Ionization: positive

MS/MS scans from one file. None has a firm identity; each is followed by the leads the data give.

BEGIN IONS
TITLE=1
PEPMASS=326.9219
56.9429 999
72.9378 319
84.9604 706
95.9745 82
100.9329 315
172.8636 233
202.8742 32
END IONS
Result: Reads as inorganic or metal-containing ion. Confidence 0.65.

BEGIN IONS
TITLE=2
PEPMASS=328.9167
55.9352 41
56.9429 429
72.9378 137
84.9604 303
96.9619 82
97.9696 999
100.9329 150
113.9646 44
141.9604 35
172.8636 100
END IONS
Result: Reads as inorganic or metal-containing ion. Confidence 0.80.

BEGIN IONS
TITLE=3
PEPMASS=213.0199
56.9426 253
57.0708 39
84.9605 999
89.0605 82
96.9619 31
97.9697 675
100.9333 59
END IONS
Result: Reads as inorganic or metal-containing ion. Confidence 0.80.
